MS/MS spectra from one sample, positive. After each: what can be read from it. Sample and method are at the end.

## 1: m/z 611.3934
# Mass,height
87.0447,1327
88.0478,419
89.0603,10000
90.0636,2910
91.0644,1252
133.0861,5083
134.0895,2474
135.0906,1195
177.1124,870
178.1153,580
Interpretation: Small ions: 133.0861 C6H13O3+, 89.0603 C4H9O2+, 87.0447 C4H7O2+. Observed at 4.5 min.

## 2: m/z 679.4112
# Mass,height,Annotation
87.0447,1909,C4H7O2+
89.0603,10000,C4H9O2+ (*CCOCCO)
131.0709,421,C6H11O3+
133.0861,5371,C6H13O3+ (*CCOCCOCCO)
177.1126,978,C8H17O4+ (*CCOCCOCCOCCO)
Interpretation: [M+H]+ of C30H62O16, probably HO-PEG15-OH, OCCOCCOCCOCCOCCOCCOCCOCCOCCOCCOCCOCCOCCOCCOCCO. Confidence 0.86. Observed at 4.9 min.
Chance of each structure for C30H62O16 [M+H]+: HO-PEG15-OH, OCCOCCOCCOCCOCCOCCOCCOCCOCCOCCOCCOCCOCCOCCOCCO, p=0.86; other, p=0.14

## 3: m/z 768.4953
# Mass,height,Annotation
87.0447,2344,C4H7O2+
89.0604,10000,C4H9O2+
99.9017,532,
117.0912,566,C6H13O2+
133.0861,7793,C6H13O3+
148.8525,472,
177.1130,1671,C8H17O4+
739.2538,609,
768.4877,839,
Interpretation: Likely formula C34H70O17 ([M+NH4]+, ion C34H74NO17+). Confidence 0.82. Observed at 5.0 min.
Chance of each structure for C34H70O17 [M+NH4]+: CCOCCOCCOCCOCCOCCOCCOCCOCCOCCOCCOCCOCCOCCOCCOCCOCCO (in silico), p=0.14; other, p=0.86

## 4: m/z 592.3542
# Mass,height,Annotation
87.0446,1061,C4H7O2+
89.0603,10000,C4H9O2+
117.0548,412,C5H9O3+
117.0914,456,C6H13O2+
133.0860,5430,C6H13O3+
177.1127,1466,C8H17O4+
205.1075,1057,C9H17O5+
Interpretation: Likely formula C25H50O14 ([M+NH4]+, ion C25H54NO14+). Likely class: Carboxylic acids and derivatives. Confidence 0.85. Observed at 5.0 min.
Chance of each structure for C25H50O14 [M+NH4]+: O=C(O)CCOCCOCCOCCOCCOCCOCCOCCOCCOCCOCCOCCO, p=0.13; O=COCCOCCOCCOCCOCCOCCOCCOCCOCCOCCOCCOCCO (in silico), p=0.12; COC(=O)COCCOCCOCCOCCOCCOCCOCCOCCOCCOCCOCCO, p=0.09; other, p=0.66

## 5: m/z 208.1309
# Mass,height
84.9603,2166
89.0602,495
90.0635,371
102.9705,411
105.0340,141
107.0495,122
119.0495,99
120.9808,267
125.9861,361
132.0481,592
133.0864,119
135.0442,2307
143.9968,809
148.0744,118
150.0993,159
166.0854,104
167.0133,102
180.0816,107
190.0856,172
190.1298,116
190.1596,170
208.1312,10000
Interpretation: Composition C10H19NNaO2+; not identified further. Another ion of the same compound would help confirm this. Observed at 5.1 min.

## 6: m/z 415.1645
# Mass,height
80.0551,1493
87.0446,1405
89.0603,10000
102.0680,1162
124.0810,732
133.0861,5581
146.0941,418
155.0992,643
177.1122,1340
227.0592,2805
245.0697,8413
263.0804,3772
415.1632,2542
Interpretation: Small ions: 133.0861 C6H13O3+, 89.0603 C4H9O2+, 87.0446 C4H7O2+. Observed at 5.2 min.

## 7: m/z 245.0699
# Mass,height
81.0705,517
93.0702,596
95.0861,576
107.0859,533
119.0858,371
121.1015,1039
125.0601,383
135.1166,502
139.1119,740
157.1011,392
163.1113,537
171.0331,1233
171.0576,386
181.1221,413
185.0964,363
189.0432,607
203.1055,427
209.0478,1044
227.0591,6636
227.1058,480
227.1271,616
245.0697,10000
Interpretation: Mass differences fit H2O to 227.0591. Small ions: 125.0601 C7H9O2+, 107.0859 C8H11+, 95.0861 C7H11+, 93.0702 C7H9+, 81.0705 C6H9+. Observed at 5.3 min.

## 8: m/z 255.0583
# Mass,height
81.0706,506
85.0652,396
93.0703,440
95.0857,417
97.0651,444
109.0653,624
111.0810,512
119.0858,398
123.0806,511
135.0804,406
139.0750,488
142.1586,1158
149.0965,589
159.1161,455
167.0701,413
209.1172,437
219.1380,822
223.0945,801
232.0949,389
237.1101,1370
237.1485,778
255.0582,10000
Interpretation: No confident match or formula. Observed at 5.3 min.

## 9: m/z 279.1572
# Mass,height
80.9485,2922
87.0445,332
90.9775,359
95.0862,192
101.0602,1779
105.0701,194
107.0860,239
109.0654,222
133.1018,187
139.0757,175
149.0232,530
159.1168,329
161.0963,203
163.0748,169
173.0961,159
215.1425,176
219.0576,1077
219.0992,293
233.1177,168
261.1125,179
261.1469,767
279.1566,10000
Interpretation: Mass differences fit H2O to 261.1469. Small ions: 109.0654 C7H9O+, 107.0860 C8H11+, 101.0602 C5H9O2+, 95.0862 C7H11+, 87.0445 C4H7O2+. Observed at 5.3 min.

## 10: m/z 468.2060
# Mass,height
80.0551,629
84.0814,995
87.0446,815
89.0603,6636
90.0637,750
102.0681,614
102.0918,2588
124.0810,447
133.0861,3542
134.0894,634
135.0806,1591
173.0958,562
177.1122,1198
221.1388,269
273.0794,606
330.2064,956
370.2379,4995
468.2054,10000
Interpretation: Small ions: 135.0806 C9H11O+, 133.0861 C6H13O3+, 102.0918 C5H12NO+, 89.0603 C4H9O2+, 87.0446 C4H7O2+, 84.0814 C5H10N+. Tentative formulas, best first: C23H34NO7S+ (79% of fragment height). Observed at 5.3 min.

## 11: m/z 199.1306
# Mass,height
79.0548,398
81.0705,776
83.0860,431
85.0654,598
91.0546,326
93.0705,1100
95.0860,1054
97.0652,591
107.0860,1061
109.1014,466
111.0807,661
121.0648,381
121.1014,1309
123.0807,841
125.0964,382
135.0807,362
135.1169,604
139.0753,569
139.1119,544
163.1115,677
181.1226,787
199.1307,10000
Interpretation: Small ions: 125.0964 C8H13O+, 123.0807 C8H11O+. Tentative formulas, best first: C9H20NaO3+ (72% of fragment height). Observed at 5.5 min.

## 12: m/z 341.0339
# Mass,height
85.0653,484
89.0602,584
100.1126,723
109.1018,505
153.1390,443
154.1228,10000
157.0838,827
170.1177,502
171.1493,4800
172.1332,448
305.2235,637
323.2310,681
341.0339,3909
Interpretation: Small ions: 109.1018 C8H13+, 100.1126 C6H14N+, 89.0602 C4H9O2+. Observed at 5.5 min.

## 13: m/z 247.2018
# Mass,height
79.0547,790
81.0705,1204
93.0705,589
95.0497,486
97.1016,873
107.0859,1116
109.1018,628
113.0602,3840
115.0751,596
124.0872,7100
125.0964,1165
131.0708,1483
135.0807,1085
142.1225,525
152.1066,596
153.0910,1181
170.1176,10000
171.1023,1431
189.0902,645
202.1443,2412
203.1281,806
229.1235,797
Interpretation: Mass differences fit C2H7N to 202.1443. Small ions: 131.0708 C6H11O3+, 125.0964 C8H13O+, 97.1016 C7H13+. Observed at 5.5 min.

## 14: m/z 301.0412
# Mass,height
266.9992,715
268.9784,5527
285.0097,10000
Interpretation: Likely siloxane background ion. Confidence 0.95. Observed at 5.5 min.

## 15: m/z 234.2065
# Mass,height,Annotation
88.0762,582,C4H10NO+ (loss of C8H18O2)
118.0865,305,C5H12NO2+ (loss of C7H16O)
122.0814,744,C4H12NO3+ (loss of C8H16)
186.1853,4419,C11H24NO+ (loss of CH4O2)
216.1960,189,C12H26NO2+ (loss of H2O)
234.2063,10000,C12H28NO3+ (precursor)
Interpretation: Tentatively N,N-bis(2-hydroxyethyl)octan-1-amine oxide, CCCCCCCC[N+]([O-])(CCO)CCO (C12H27NO3, [M+H]+). Confidence 0.53. Observed at 5.6 min.
Chance of each structure for C12H27NO3 [M+H]+: N,N-bis(2-hydroxyethyl)octan-1-amine oxide, CCCCCCCC[N+]([O-])(CCO)CCO, p=0.53; CCCCC(CC)C[N+]([O-])(CCO)CCO (in silico), p=0.04; other, p=0.43

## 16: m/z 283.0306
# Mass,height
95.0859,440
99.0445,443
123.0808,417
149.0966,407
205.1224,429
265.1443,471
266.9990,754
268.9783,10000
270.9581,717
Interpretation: Likely inorganic or metal-containing ion. A better scan would help confirm this. Confidence 0.78. Observed at 5.6 min.

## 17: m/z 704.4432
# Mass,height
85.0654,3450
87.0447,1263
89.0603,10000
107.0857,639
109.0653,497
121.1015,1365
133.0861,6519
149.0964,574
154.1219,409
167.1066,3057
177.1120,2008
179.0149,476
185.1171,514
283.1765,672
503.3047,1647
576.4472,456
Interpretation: Small ions: 149.0964 C10H13O+, 133.0861 C6H13O3+, 121.1015 C9H13+, 107.0857 C8H11+, 89.0603 C4H9O2+, 87.0447 C4H7O2+, 85.0654 C5H9O+. Observed at 5.7 min.

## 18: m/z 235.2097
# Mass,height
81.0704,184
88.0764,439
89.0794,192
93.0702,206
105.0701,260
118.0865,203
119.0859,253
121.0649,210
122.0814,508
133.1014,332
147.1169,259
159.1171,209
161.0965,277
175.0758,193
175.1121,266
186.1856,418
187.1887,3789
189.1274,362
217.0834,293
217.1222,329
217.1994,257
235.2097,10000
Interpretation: Composition C12H28NO3+; not identified further. The selected precursor is its M+1 isotope peak. Observed at 5.7 min.

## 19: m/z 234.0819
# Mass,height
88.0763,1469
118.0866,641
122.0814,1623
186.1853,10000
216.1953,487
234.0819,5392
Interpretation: Small ions: 88.0763 C4H10NO+. Observed at 5.7 min.

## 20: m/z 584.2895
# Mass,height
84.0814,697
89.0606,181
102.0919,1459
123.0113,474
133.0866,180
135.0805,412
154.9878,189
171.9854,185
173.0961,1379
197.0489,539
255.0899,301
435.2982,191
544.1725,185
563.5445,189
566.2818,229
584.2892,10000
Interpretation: Mass differences fit H2O to 566.2818. Tentative formulas, best first: C29H46NO9S+ (86% of fragment height). Under C29H46NO9S+: fragments: 566.2818 C29H44NO8S+, 197.0489 C6H13O5S+, 173.0961 C12H13O+, 135.0805 C9H11O+, 133.0866 C6H13O3+, 123.0113 C3H7O3S+, 102.0919 C5H12NO+, 89.0606 C4H9O2+, 84.0814 C5H10N+. Observed at 6.1 min.

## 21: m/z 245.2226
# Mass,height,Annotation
81.0705,4116,C6H9+ (loss of C7H20N2O2)
85.0653,3147,C5H9O+ (loss of C8H20N2O)
91.0546,711,C7H7+ (loss of C6H22N2O2)
93.0707,1326,C7H9+ (loss of C6H20N2O2)
95.0859,3069,C7H11+ (loss of C6H18N2O2)
99.0446,760,C5H7O2+ (loss of C8H22N2)
99.0810,745,C6H11O+ (loss of C7H18N2O)
105.0703,931,C8H9+ (loss of C5H20N2O2)
107.0861,1105,C8H11+ (loss of C5H18N2O2)
109.0654,750,C7H9O+ (loss of C6H20N2O)
113.0599,694,C6H9O2+ (loss of C7H20N2)
119.0859,1561,C9H11+ (loss of C4H18N2O2)
121.1017,1128,C9H13+ (loss of C4H16N2O2)
123.1170,729,C9H15+ (loss of C4H14N2O2)
135.1173,862,C10H15+ (loss of C3H14N2O2)
147.1171,3933,
165.1278,3123,
183.1377,3816,
199.1122,1146,
200.1646,10000,C11H22NO2+ (loss of C2H7N)
201.1499,2272,
227.1069,1198,
Interpretation: Ion formula probably C13H29N2O2+. Another ion of the same compound would help confirm this. Confidence 0.76. Observed at 6.2 min.

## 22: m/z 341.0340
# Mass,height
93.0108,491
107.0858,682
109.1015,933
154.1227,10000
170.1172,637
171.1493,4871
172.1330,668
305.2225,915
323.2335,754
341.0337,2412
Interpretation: Small ions: 109.1015 C8H13+, 107.0858 C8H11+. Observed at 6.2 min.

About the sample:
Instrument: Q Exactive
Sample metadata: run type: blank
Title: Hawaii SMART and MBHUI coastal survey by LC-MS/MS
